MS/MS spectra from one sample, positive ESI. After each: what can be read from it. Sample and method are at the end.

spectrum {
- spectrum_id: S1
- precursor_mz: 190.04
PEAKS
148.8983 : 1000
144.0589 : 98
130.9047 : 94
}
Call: Reads as inorganic or metal-containing ion. A better scan would help confirm this. Eluted at 6.5 min.

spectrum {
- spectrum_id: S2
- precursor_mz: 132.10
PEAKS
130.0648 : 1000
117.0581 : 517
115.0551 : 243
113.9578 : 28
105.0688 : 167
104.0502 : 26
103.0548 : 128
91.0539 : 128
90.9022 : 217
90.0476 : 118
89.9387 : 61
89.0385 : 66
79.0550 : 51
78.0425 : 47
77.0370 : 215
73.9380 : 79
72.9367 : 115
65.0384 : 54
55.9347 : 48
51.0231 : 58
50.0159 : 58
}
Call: No annotation. The spectrum may be mixed. Eluted at 6.6 min.

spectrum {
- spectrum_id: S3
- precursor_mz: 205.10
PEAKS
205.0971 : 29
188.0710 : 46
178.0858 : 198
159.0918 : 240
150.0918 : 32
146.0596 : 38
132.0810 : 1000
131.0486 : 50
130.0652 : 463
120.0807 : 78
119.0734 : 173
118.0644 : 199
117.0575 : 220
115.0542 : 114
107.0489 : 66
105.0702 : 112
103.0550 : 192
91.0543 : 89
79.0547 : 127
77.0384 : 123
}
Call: Fragments with one fitting formula: 115.0542 C9H7+, 105.0702 C8H9+, 91.0543 C7H7+, 77.0384 C6H5+. Eluted at 6.6 min.

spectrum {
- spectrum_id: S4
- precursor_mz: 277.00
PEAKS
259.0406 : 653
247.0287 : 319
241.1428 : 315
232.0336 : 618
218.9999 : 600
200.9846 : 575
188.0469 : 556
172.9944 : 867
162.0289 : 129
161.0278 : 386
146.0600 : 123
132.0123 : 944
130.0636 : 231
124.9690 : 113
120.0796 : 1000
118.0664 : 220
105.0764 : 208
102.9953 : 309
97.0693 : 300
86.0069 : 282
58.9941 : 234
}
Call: Reads as inorganic or metal-containing ion. A better scan would help confirm this. Eluted at 6.6 min.

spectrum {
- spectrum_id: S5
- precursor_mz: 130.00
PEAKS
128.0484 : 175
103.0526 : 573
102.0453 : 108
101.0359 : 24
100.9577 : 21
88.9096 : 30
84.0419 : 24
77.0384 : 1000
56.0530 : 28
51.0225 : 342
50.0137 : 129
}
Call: Reads as inorganic or metal-containing ion. A better scan would help confirm this. Eluted at 6.6 min.

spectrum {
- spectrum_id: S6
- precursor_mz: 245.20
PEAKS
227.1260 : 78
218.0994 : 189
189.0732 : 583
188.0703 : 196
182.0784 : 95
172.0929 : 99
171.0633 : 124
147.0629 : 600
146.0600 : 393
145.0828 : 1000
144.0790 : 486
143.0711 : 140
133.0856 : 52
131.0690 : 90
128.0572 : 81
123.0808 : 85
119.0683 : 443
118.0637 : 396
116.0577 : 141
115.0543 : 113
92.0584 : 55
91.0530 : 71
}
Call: Reads as inorganic or metal-containing ion. A better scan would help confirm this. Eluted at 6.6 min.

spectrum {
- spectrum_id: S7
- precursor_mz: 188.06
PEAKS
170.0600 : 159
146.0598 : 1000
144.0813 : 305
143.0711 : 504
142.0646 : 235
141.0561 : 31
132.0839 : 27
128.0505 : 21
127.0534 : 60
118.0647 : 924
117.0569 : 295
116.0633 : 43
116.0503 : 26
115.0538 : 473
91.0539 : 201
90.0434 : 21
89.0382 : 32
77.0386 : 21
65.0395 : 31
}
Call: Reads as inorganic or metal-containing ion. A better scan would help confirm this. Eluted at 6.7 min.

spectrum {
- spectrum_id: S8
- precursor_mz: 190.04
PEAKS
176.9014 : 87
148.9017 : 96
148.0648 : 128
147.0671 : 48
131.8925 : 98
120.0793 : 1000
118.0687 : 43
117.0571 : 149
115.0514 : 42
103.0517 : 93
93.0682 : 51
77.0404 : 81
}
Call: Reads as inorganic or metal-containing ion. A better scan would help confirm this. Eluted at 6.7 min.

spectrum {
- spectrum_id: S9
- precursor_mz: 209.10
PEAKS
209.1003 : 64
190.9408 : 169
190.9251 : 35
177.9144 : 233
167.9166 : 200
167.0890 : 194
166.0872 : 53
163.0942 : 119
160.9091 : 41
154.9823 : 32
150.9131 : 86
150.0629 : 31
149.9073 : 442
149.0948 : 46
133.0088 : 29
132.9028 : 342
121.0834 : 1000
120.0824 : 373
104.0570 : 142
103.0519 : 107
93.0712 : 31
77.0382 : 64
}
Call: Reads as inorganic or metal-containing ion. A better scan would help confirm this. The spectrum may be mixed. Eluted at 6.7 min.

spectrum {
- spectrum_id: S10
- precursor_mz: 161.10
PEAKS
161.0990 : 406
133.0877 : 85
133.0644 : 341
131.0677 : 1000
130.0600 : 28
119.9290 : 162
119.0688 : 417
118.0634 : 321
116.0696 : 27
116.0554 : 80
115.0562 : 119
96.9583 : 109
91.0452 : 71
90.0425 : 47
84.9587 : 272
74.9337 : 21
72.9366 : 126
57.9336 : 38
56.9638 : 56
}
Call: Reads as inorganic or metal-containing ion. A better scan would help confirm this. Eluted at 6.7 min.

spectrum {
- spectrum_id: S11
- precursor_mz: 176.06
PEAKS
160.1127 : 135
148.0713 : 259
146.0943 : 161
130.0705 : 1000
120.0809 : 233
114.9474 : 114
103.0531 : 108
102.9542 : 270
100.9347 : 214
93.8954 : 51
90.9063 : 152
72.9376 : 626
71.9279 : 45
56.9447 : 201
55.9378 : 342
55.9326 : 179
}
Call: Reads as inorganic or metal-containing ion. A better scan would help confirm this. Eluted at 6.7 min.

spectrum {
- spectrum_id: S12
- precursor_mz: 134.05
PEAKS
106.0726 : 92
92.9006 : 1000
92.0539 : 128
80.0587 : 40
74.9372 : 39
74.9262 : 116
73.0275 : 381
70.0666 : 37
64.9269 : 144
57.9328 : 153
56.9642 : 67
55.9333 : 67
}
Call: Reads as inorganic or metal-containing ion. A better scan would help confirm this. Eluted at 6.7 min.

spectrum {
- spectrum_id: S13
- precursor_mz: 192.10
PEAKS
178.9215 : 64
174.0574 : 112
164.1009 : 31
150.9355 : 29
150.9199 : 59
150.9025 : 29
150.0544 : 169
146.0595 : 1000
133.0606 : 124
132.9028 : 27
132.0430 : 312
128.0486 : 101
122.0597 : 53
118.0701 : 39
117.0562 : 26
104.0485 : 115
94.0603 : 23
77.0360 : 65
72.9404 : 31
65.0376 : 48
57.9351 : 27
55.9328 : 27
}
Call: Reads as inorganic or metal-containing ion. A better scan would help confirm this. Eluted at 6.8 min.

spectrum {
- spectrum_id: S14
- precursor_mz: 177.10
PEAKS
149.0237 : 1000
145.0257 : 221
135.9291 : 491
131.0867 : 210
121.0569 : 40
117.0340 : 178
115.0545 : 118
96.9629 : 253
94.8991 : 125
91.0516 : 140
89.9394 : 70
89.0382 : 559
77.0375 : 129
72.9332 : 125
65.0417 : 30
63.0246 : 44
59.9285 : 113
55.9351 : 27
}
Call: Fragments with one fitting formula: 89.0382 C7H5+. Eluted at 6.8 min.

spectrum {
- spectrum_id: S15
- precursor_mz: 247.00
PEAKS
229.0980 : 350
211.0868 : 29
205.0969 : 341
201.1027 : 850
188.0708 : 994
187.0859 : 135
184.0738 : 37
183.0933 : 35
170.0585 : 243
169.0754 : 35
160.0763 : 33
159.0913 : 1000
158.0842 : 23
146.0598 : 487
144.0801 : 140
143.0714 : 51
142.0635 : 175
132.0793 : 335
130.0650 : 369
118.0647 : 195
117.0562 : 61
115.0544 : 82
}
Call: No confident match or formula. Eluted at 6.9 min.

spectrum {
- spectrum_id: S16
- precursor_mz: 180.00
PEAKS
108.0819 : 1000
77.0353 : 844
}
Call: Reads as inorganic or metal-containing ion. A better scan would help confirm this. Eluted at 6.9 min.

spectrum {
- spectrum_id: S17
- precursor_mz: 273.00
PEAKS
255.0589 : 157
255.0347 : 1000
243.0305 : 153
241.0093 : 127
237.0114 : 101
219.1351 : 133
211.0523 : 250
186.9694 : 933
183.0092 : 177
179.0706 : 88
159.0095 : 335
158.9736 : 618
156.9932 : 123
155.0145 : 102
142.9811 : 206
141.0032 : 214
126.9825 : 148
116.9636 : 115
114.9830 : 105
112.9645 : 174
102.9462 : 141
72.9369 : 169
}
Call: Probably not a sample metabolite as such: iron adduct ion, FeC8H10N4O2Na+. Eluted at 7.0 min.

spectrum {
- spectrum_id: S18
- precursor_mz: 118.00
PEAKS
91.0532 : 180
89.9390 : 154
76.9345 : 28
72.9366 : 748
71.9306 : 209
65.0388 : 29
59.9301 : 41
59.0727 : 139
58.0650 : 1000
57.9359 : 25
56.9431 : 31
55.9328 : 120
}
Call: Reads as inorganic or metal-containing ion. Eluted at 7.1 min.

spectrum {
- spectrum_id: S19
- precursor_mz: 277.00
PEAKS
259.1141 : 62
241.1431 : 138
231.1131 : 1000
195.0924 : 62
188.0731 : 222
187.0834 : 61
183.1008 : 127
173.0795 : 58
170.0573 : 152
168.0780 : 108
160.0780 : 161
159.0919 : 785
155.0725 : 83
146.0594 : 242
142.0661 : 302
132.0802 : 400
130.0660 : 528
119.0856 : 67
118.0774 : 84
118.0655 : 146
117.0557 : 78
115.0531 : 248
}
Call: Reads as inorganic or metal-containing ion. A better scan would help confirm this. Eluted at 7.1 min.

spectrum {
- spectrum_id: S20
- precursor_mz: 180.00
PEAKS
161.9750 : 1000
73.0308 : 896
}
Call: Reads as inorganic or metal-containing ion. A better scan would help confirm this. Eluted at 7.1 min.

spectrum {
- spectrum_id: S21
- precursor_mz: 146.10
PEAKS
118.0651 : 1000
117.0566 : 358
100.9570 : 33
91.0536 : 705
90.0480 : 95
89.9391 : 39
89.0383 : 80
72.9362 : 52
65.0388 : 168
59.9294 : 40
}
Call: Reads as inorganic or metal-containing ion. A better scan would help confirm this. Eluted at 7.1 min.

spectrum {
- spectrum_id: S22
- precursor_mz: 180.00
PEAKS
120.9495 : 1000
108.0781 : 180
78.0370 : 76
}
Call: Reads as inorganic or metal-containing ion. A better scan would help confirm this. Eluted at 7.1 min.

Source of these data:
Organism or sample type: Mus musculus
MS platform: ABI Sciex 5600 TripleTOF
Sample metadata: genotype: Ahr heterozygous (Ahr+/-); treatment: none (chow diet); material: serum; chromatography: Reversed phase; ACQUITY UPLC BEH C18 (100 x 2.1mm,1.7um)
Dataset: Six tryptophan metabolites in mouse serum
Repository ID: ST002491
